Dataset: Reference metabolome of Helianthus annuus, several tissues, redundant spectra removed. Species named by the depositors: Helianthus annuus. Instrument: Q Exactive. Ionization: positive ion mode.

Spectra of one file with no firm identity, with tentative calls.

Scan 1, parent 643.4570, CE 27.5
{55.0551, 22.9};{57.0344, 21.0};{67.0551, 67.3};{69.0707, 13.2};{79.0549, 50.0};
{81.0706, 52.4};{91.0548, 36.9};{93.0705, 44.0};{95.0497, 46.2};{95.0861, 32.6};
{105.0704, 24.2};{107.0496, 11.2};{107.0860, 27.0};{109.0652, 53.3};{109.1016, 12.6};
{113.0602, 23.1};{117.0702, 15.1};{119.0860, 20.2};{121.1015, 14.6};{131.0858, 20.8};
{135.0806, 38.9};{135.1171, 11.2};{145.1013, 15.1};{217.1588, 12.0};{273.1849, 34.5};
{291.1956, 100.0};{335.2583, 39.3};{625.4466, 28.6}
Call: Best ion formula, uncertain: C39H63O7+.
Peak assignments: 55.0551 = C4H7+; 57.0344 = C3H5O+; 67.0551 = C5H7+; 69.0707 = C5H9+; 79.0549 = C6H7+; 81.0706 = C6H9+; 91.0548 = C7H7+; 93.0705 = C7H9+; 95.0497 = C6H7O+; 95.0861 = C7H11+; 105.0704 = C8H9+; 107.0496 = C7H7O+; 107.0860 = C8H11+; 109.0652 = C7H9O+; 109.1016 = C8H13+; 113.0602 = C6H9O2+; 117.0702 = C9H9+; 119.0860 = C9H11+; 121.1015 = C9H13+; 131.0858 = C10H11+; 135.0806 = C9H11O+; 135.1171 = C10H15+; 145.1013 = C11H13+; 217.1588 = C15H21O+; 273.1849 = C18H25O2+; 291.1956 = C18H27O3+; 335.2583 = C21H35O3+; 625.4466 = C39H61O6+ loss of H2O

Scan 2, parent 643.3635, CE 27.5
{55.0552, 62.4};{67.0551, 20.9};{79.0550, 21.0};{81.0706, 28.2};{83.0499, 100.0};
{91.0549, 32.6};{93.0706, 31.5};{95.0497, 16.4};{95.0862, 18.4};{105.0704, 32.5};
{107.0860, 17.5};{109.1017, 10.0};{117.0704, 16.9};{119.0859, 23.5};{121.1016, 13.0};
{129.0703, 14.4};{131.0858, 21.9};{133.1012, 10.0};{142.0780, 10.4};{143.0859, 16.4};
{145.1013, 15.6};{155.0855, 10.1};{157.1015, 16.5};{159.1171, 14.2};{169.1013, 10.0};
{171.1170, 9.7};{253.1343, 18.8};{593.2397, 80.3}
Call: Small ions: 171.1170 C13H15+, 169.1013 C13H13+, 159.1171 C12H15+, 157.1015 C12H13+, 155.0855 C12H11+, 145.1013 C11H13+, 143.0859 C11H11+, 133.1012 C10H13+, 131.0858 C10H11+, 129.0703 C10H9+, 121.1016 C9H13+, 119.0859 C9H11+, 117.0704 C9H9+, 109.1017 C8H13+, 107.0860 C8H11+, 105.0704 C8H9+, 95.0862 C7H11+, 95.0497 C6H7O+, 93.0706 C7H9+, 91.0549 C7H7+, 83.0499 C5H7O+, 81.0706 C6H9+. Often a marker: 91.0549 (benzyl or tropylium); isomers are possible. No formula scored well. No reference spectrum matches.

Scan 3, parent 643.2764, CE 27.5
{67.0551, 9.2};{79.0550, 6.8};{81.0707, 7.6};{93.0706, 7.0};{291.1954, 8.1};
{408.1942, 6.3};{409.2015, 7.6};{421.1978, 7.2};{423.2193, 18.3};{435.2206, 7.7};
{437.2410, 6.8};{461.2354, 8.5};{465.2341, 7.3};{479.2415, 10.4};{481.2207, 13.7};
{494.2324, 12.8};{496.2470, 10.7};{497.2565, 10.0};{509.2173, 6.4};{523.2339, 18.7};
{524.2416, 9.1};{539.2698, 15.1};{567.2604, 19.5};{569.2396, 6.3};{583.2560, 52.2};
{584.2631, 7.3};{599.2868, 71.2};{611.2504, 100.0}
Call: Best ion formula, uncertain: C35H39N4O8+. The call may need more than this one scan.
Peak assignments: 67.0551 = C5H7+; 79.0550 = C6H7+; 81.0707 = C6H9+; 93.0706 = C7H9+; 409.2015 = C25H29O5+; 421.1978 = C21H29N2O7+; 423.2193 = C27H27N4O+; 461.2354 = C30H29N4O+ loss of C5H10O7; 465.2341 = C34H29N2+ loss of CH10N2O8; 481.2207 = C26H31N3O6+•; 497.2565 = C30H33N4O3+ loss of C5H6O5; 524.2416 = C28H34N3O7+ loss of C7H5NO; 539.2698 = C34H37NO5+•; 567.2604 = C33H35N4O5+ loss of C2H4O3; 569.2396 = C32H33N4O6+ loss of C3H6O2; 583.2560 = C33H35N4O6+ loss of C2H4O2; 599.2868 = C34H39N4O6+ loss of CO2; 611.2504 = C34H35N4O7+ loss of CH4O

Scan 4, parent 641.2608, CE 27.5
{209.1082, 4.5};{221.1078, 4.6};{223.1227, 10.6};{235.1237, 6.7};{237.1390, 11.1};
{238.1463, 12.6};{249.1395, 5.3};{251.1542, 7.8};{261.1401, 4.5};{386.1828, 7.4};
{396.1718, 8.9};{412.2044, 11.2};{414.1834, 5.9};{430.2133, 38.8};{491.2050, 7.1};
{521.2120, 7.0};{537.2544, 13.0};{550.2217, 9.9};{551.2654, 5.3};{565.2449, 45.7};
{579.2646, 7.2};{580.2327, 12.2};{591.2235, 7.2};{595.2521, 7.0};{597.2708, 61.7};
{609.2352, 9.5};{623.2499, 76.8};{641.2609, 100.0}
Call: Likely formula C35H36N4O8 ([M+H]+, ion C35H37N4O8+). Likely class: Tetrapyrroles and derivatives.
Peak assignments: 209.1082 = C14H13N2+; 221.1078 = C15H13N2+; 223.1227 = C15H15N2+; 235.1237 = C16H15N2+; 237.1390 = C16H17N2+; 238.1463 = C16H18N2+•; 249.1395 = C17H17N2+; 251.1542 = C17H19N2+; 261.1401 = C18H17N2+; 386.1828 = C18H28NO8+; 396.1718 = C25H22N3O2+; 414.1834 = C25H24N3O3+; 430.2133 = C26H28N3O3+; 550.2217 = C29H32N3O8+ loss of C6H5N; 551.2654 = C33H35N4O4+ loss of C2H2O4; 565.2449 = C33H33N4O5+ loss of C2H4O3; 580.2327 = C33H32N4O6+•; 597.2708 = C34H37N4O6+ loss of CO2; 609.2352 = C34H33N4O7+ loss of CH4O; 641.2609 = C35H37N4O8+ (precursor)

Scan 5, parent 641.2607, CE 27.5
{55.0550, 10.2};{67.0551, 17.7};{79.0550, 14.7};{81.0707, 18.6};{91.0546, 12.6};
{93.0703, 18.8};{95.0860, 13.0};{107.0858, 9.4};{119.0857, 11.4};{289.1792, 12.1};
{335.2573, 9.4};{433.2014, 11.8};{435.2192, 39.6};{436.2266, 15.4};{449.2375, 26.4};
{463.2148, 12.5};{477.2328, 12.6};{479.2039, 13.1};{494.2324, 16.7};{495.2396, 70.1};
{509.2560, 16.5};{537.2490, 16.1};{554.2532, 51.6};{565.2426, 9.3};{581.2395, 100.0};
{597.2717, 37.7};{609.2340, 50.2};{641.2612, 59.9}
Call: Losses from the precursor: CO2 to 597.2717. Small ions: 119.0857 C9H11+, 107.0858 C8H11+, 95.0860 C7H11+, 93.0703 C7H9+, 91.0546 C7H7+. Candidate ion formulas, none certain: C29H46NaO12S+ 0.28. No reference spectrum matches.

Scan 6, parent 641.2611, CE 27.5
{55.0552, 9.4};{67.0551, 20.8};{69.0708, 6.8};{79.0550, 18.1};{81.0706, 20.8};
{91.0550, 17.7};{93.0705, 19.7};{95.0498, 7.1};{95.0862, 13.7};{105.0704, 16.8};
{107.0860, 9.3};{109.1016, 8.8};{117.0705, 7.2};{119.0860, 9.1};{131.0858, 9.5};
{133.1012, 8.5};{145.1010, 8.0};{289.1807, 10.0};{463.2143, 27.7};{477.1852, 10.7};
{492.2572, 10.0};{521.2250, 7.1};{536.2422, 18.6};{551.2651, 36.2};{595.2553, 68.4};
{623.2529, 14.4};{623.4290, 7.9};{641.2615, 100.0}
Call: Best ion formula, uncertain: C35H37N4O8+.
Peak assignments: 55.0552 = C4H7+; 67.0551 = C5H7+; 69.0708 = C5H9+; 79.0550 = C6H7+; 81.0706 = C6H9+; 91.0550 = C7H7+; 93.0705 = C7H9+; 95.0498 = C6H7O+; 95.0862 = C7H11+; 105.0704 = C8H9+; 107.0860 = C8H11+; 109.1016 = C8H13+; 117.0705 = C9H9+; 119.0860 = C9H11+; 131.0858 = C10H11+; 133.1012 = C10H13+; 145.1010 = C11H13+; 289.1807 = C18H25O3+; 477.1852 = C33H23N3O+•; 595.2553 = C34H35N4O6+ loss of CH2O2; 623.2529 = C35H35N4O7+ loss of H2O; 641.2615 = C35H37N4O8+ (precursor)

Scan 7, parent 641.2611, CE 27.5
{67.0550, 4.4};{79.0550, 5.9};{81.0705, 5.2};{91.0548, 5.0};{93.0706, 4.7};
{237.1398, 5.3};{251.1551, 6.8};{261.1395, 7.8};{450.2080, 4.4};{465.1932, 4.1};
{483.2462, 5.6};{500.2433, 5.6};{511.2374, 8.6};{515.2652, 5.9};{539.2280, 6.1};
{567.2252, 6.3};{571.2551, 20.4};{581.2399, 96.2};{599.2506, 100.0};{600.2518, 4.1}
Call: Losses from the precursor: C2H2O to 599.2506. Small ions: 81.0705 C6H9+. Candidate ion formulas, none certain: C35H37N4O8+ 0.10. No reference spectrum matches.

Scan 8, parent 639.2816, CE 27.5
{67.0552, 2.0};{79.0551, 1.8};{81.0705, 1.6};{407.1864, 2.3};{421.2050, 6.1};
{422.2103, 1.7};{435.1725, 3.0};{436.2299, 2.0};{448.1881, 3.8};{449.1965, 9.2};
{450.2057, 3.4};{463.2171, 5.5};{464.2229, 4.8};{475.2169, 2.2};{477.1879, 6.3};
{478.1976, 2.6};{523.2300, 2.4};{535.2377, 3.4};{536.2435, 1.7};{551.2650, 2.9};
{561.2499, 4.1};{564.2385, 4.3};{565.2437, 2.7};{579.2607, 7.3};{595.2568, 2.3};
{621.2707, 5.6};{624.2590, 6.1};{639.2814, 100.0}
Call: Likely formula C36H38N4O7 ([M+H]+, ion C36H39N4O7+). Likely class: Tetrapyrroles and derivatives.
Peak assignments: 67.0552 = C5H7+; 79.0551 = C6H7+; 81.0705 = C6H9+; 407.1864 = C25H27O5+; 421.2050 = C29H27NO2+•; 435.1725 = C28H23N2O3+; 448.1881 = C25H26N3O5+ loss of C11H13NO2; 449.1965 = C27H29O6+ loss of C9H10N4O; 463.2171 = C34H27N2+ loss of C2H12N2O7; 464.2229 = C31H30NO3+ loss of C5H9N3O4; 475.2169 = C35H27N2+ loss of CH12N2O7; 478.1976 = C26H28N3O6+ loss of C10H11NO; 535.2377 = C34H33NO5+•; 561.2499 = C34H33N4O4+ loss of C2H6O3; 579.2607 = C34H35N4O5+ loss of C2H4O2; 595.2568 = C34H35N4O6+ loss of C2H4O; 621.2707 = C36H37N4O6+ loss of H2O; 624.2590 = C35H36N4O7+•; 639.2814 = C36H39N4O7+ (precursor)

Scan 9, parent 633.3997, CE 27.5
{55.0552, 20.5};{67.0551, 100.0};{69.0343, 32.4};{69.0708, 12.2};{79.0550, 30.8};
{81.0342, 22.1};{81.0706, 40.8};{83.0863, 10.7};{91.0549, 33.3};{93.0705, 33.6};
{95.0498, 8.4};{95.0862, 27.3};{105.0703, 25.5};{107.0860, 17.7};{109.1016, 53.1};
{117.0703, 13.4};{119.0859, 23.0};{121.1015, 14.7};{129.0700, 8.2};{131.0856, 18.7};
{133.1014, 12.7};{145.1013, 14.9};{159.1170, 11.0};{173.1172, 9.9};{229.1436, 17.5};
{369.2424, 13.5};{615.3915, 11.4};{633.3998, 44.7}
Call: Losses from the precursor: H2O to 615.3915. Small ions: 159.1170 C12H15+, 145.1013 C11H13+, 133.1014 C10H13+, 131.0856 C10H11+, 129.0700 C10H9+, 121.1015 C9H13+, 119.0859 C9H11+, 117.0703 C9H9+, 109.1016 C8H13+, 107.0860 C8H11+, 105.0703 C8H9+, 95.0862 C7H11+, 95.0498 C6H7O+, 93.0705 C7H9+, 91.0549 C7H7+, 81.0706 C6H9+, 81.0342 C5H5O+, 79.0550 C6H7+. Often a marker: 91.0549 (benzyl or tropylium); isomers are possible. No formula scored well. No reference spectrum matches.

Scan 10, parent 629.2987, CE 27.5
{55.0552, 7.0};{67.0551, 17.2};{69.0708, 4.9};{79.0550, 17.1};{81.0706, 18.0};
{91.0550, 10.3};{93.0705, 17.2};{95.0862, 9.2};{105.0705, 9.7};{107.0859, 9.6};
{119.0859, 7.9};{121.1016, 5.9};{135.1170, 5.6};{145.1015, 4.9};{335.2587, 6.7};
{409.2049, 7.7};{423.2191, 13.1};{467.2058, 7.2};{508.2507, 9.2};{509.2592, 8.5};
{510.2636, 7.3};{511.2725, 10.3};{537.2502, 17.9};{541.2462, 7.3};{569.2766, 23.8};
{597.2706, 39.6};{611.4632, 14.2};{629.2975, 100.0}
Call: Small ions: 145.1015 C11H13+, 135.1170 C10H15+, 121.1016 C9H13+, 119.0859 C9H11+, 107.0859 C8H11+, 105.0705 C8H9+, 95.0862 C7H11+, 93.0705 C7H9+, 91.0550 C7H7+, 81.0706 C6H9+. Often a marker: 91.0550 (benzyl or tropylium); isomers are possible. No formula scored well. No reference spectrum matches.

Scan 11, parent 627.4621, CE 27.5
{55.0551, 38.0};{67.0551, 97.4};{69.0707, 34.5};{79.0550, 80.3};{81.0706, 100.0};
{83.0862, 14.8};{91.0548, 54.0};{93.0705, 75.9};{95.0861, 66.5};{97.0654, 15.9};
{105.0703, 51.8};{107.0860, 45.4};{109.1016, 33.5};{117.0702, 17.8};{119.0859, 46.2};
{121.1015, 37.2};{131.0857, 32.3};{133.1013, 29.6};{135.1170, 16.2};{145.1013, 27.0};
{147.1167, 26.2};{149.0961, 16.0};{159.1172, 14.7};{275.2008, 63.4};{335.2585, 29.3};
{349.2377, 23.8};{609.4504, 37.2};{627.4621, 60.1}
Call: Best ion formula, uncertain: C39H63O6+.
Peak assignments: 55.0551 = C4H7+; 67.0551 = C5H7+; 69.0707 = C5H9+; 79.0550 = C6H7+; 81.0706 = C6H9+; 83.0862 = C6H11+; 91.0548 = C7H7+; 93.0705 = C7H9+; 95.0861 = C7H11+; 97.0654 = C6H9O+; 105.0703 = C8H9+; 107.0860 = C8H11+; 109.1016 = C8H13+; 117.0702 = C9H9+; 119.0859 = C9H11+; 121.1015 = C9H13+; 131.0857 = C10H11+; 133.1013 = C10H13+; 135.1170 = C10H15+; 145.1013 = C11H13+; 147.1167 = C11H15+; 149.0961 = C10H13O+; 159.1172 = C12H15+; 275.2008 = C18H27O2+; 335.2585 = C21H35O3+; 349.2377 = C21H33O4+; 627.4621 = C39H63O6+ (precursor)

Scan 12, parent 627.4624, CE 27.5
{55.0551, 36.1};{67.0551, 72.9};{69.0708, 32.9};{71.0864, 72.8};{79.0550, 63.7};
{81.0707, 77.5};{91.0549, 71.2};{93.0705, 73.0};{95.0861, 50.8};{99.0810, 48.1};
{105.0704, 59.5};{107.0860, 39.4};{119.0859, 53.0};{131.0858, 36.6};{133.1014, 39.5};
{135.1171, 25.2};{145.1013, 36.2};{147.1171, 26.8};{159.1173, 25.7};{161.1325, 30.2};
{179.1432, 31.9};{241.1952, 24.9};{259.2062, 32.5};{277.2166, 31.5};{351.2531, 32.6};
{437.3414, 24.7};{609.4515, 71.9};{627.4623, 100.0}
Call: Best ion formula, uncertain: C39H63O6+.
Peak assignments: 55.0551 = C4H7+; 67.0551 = C5H7+; 69.0708 = C5H9+; 71.0864 = C5H11+; 79.0550 = C6H7+; 81.0707 = C6H9+; 91.0549 = C7H7+; 93.0705 = C7H9+; 95.0861 = C7H11+; 99.0810 = C6H11O+; 105.0704 = C8H9+; 107.0860 = C8H11+; 119.0859 = C9H11+; 131.0858 = C10H11+; 133.1014 = C10H13+; 135.1171 = C10H15+; 145.1013 = C11H13+; 147.1171 = C11H15+; 159.1173 = C12H15+; 161.1325 = C12H17+; 179.1432 = C12H19O+; 241.1952 = C18H25+; 259.2062 = C18H27O+; 277.2166 = C18H29O2+; 351.2531 = C21H35O4+; 437.3414 = C30H45O2+ loss of C9H18O4; 609.4515 = C39H61O5+ loss of H2O; 627.4623 = C39H63O6+ (precursor)

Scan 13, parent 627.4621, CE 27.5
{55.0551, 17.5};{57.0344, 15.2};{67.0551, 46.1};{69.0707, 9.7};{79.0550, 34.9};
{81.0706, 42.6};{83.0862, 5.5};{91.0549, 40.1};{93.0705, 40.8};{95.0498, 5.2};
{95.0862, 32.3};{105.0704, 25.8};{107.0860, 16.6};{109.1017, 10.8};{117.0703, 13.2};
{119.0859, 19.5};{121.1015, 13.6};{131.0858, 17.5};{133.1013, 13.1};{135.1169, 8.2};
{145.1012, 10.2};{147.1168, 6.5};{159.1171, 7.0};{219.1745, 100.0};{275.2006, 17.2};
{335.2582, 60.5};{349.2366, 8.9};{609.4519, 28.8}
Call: Best ion formula, uncertain: C39H63O6+.
Peak assignments: 55.0551 = C4H7+; 57.0344 = C3H5O+; 67.0551 = C5H7+; 69.0707 = C5H9+; 79.0550 = C6H7+; 81.0706 = C6H9+; 83.0862 = C6H11+; 91.0549 = C7H7+; 93.0705 = C7H9+; 95.0498 = C6H7O+; 95.0862 = C7H11+; 105.0704 = C8H9+; 107.0860 = C8H11+; 109.1017 = C8H13+; 117.0703 = C9H9+; 119.0859 = C9H11+; 121.1015 = C9H13+; 131.0858 = C10H11+; 133.1013 = C10H13+; 135.1169 = C10H15+; 145.1012 = C11H13+; 147.1168 = C11H15+; 159.1171 = C12H15+; 219.1745 = C15H23O+; 275.2006 = C18H27O2+; 335.2582 = C21H35O3+; 609.4519 = C39H61O5+ loss of H2O

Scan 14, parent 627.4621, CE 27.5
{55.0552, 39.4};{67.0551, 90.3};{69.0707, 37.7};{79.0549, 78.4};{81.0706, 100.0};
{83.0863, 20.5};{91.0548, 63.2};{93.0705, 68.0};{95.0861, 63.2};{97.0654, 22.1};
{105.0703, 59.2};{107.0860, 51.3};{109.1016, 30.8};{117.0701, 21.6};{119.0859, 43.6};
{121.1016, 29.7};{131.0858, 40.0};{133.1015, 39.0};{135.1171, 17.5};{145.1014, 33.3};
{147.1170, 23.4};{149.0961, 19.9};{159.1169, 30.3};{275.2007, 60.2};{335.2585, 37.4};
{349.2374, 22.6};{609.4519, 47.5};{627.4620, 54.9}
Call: Best ion formula, uncertain: C39H63O6+.
Peak assignments: 55.0552 = C4H7+; 67.0551 = C5H7+; 69.0707 = C5H9+; 79.0549 = C6H7+; 81.0706 = C6H9+; 83.0863 = C6H11+; 91.0548 = C7H7+; 93.0705 = C7H9+; 95.0861 = C7H11+; 97.0654 = C6H9O+; 105.0703 = C8H9+; 107.0860 = C8H11+; 109.1016 = C8H13+; 117.0701 = C9H9+; 119.0859 = C9H11+; 121.1016 = C9H13+; 131.0858 = C10H11+; 133.1015 = C10H13+; 135.1171 = C10H15+; 145.1014 = C11H13+; 147.1170 = C11H15+; 149.0961 = C10H13O+; 159.1169 = C12H15+; 275.2007 = C18H27O2+; 335.2585 = C21H35O3+; 349.2374 = C21H33O4+; 609.4519 = C39H61O5+ loss of H2O; 627.4620 = C39H63O6+ (precursor)

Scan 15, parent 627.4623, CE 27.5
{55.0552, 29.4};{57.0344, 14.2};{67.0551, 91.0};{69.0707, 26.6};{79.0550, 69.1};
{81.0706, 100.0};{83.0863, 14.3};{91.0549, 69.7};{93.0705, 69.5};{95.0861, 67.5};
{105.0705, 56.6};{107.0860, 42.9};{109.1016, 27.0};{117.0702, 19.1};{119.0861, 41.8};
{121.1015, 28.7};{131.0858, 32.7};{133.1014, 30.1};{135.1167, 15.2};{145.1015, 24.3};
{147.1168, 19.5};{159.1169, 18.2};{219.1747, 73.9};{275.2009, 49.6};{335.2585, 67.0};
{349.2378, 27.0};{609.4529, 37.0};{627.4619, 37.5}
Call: Best ion formula, uncertain: C39H63O6+.
Peak assignments: 55.0552 = C4H7+; 57.0344 = C3H5O+; 67.0551 = C5H7+; 69.0707 = C5H9+; 79.0550 = C6H7+; 81.0706 = C6H9+; 83.0863 = C6H11+; 91.0549 = C7H7+; 93.0705 = C7H9+; 95.0861 = C7H11+; 105.0705 = C8H9+; 107.0860 = C8H11+; 109.1016 = C8H13+; 117.0702 = C9H9+; 119.0861 = C9H11+; 121.1015 = C9H13+; 131.0858 = C10H11+; 133.1014 = C10H13+; 135.1167 = C10H15+; 145.1015 = C11H13+; 147.1168 = C11H15+; 159.1169 = C12H15+; 219.1747 = C15H23O+; 275.2009 = C18H27O2+; 335.2585 = C21H35O3+; 349.2378 = C21H33O4+; 609.4529 = C39H61O5+ loss of H2O; 627.4619 = C39H63O6+ (precursor)

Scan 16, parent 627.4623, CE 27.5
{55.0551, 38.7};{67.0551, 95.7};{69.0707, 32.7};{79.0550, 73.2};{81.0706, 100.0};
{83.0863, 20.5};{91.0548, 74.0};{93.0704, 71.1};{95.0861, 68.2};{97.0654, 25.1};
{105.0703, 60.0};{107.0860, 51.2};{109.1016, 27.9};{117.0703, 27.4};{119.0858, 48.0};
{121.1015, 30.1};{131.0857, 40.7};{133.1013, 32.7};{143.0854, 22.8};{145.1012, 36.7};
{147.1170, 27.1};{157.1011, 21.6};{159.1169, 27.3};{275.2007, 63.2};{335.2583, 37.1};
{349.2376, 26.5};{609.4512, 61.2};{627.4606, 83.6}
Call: Best ion formula, uncertain: C39H63O6+.
Peak assignments: 55.0551 = C4H7+; 67.0551 = C5H7+; 69.0707 = C5H9+; 79.0550 = C6H7+; 81.0706 = C6H9+; 83.0863 = C6H11+; 91.0548 = C7H7+; 93.0704 = C7H9+; 95.0861 = C7H11+; 97.0654 = C6H9O+; 105.0703 = C8H9+; 107.0860 = C8H11+; 109.1016 = C8H13+; 117.0703 = C9H9+; 119.0858 = C9H11+; 121.1015 = C9H13+; 131.0857 = C10H11+; 133.1013 = C10H13+; 143.0854 = C11H11+; 145.1012 = C11H13+; 147.1170 = C11H15+; 157.1011 = C12H13+; 159.1169 = C12H15+; 275.2007 = C18H27O2+; 335.2583 = C21H35O3+; 349.2376 = C21H33O4+; 627.4606 = C39H63O6+ (precursor)

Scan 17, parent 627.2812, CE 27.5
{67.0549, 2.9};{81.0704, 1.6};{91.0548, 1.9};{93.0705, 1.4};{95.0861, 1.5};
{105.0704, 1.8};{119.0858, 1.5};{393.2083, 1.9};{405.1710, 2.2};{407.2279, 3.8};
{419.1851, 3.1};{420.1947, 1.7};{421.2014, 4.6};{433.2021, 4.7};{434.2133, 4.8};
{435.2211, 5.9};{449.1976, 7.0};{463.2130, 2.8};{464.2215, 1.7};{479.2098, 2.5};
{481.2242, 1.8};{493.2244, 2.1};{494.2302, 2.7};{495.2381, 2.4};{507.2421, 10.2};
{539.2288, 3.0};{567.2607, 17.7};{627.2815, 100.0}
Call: Likely formula C35H38N4O7 ([M+H]+, ion C35H39N4O7+). Likely class: Tetrapyrroles and derivatives.
Candidates for C35H38N4O7 [M+H]+, with the chance of each: CCC1c2cc3[nH]c4c(c3C)C(=O)C(O)(C(=O)OC)c4c3nc(cc4[nH]c(cc(n2)C1C)c(C(C)=O)c4C)C(C)C3CCC(=O)O (29%); CC(=O)c1c(C)c2[nH]c1=Cc1[nH]c(c(CCC(=O)O)c1C)C=c1[nH]c(c(CCC(=O)O)c1C)=Cc1[nH]c(c(C)c1CCC(=O)O)C=2 (in silico) (3%); something else (68%)
Peak assignments: 67.0549 = C5H7+; 81.0704 = C6H9+; 91.0548 = C7H7+; 93.0705 = C7H9+; 95.0861 = C7H11+; 105.0704 = C8H9+; 119.0858 = C9H11+; 419.1851 = C24H25N3O4+•; 421.2014 = C26H29O5+; 433.2021 = C27H29O5+ loss of C8H10N4O2; 434.2133 = C30H28NO2+ loss of C5H11N3O5; 435.2211 = C30H29NO2+•; 479.2098 = C29H27N4O3+ loss of C6H12O4; 481.2242 = C29H29N4O3+ loss of C6H10O4; 494.2302 = C27H32N3O6+ loss of C8H7NO; 539.2288 = C31H31N4O5+ loss of C4H8O2; 567.2607 = C33H35N4O5+ loss of C2H4O2; 627.2815 = C35H39N4O7+ (precursor)

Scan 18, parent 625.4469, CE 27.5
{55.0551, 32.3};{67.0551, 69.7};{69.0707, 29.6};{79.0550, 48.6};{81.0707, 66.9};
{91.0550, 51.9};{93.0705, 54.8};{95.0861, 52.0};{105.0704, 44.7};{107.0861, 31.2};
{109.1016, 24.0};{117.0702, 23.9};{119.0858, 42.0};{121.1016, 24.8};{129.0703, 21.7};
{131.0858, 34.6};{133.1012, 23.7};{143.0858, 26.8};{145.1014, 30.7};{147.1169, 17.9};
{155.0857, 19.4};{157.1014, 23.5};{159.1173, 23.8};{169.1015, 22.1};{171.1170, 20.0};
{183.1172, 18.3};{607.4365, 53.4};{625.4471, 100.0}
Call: Best ion formula, uncertain: C39H61O6+.
Peak assignments: 55.0551 = C4H7+; 67.0551 = C5H7+; 69.0707 = C5H9+; 79.0550 = C6H7+; 81.0707 = C6H9+; 91.0550 = C7H7+; 93.0705 = C7H9+; 95.0861 = C7H11+; 105.0704 = C8H9+; 107.0861 = C8H11+; 109.1016 = C8H13+; 117.0702 = C9H9+; 119.0858 = C9H11+; 121.1016 = C9H13+; 129.0703 = C10H9+; 131.0858 = C10H11+; 133.1012 = C10H13+; 143.0858 = C11H11+; 145.1014 = C11H13+; 147.1169 = C11H15+; 155.0857 = C12H11+; 157.1014 = C12H13+; 159.1173 = C12H15+; 169.1015 = C13H13+; 171.1170 = C13H15+; 183.1172 = C14H15+; 607.4365 = C39H59O5+ loss of H2O; 625.4471 = C39H61O6+ (precursor)

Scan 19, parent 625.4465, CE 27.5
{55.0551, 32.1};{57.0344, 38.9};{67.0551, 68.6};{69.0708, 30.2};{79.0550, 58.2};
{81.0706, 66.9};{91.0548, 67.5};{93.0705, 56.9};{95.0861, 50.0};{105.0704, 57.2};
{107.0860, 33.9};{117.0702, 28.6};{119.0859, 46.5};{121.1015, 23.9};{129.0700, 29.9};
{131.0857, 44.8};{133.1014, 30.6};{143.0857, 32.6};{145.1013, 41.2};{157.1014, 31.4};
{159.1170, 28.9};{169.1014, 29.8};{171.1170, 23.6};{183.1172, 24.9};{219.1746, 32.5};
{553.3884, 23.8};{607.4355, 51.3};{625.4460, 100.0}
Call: Best ion formula, uncertain: C39H61O6+.
Peak assignments: 55.0551 = C4H7+; 57.0344 = C3H5O+; 67.0551 = C5H7+; 69.0708 = C5H9+; 79.0550 = C6H7+; 81.0706 = C6H9+; 91.0548 = C7H7+; 93.0705 = C7H9+; 95.0861 = C7H11+; 105.0704 = C8H9+; 107.0860 = C8H11+; 117.0702 = C9H9+; 119.0859 = C9H11+; 121.1015 = C9H13+; 129.0700 = C10H9+; 131.0857 = C10H11+; 133.1014 = C10H13+; 143.0857 = C11H11+; 145.1013 = C11H13+; 157.1014 = C12H13+; 159.1170 = C12H15+; 169.1014 = C13H13+; 171.1170 = C13H15+; 183.1172 = C14H15+; 219.1746 = C15H23O+; 625.4460 = C39H61O6+ (precursor)
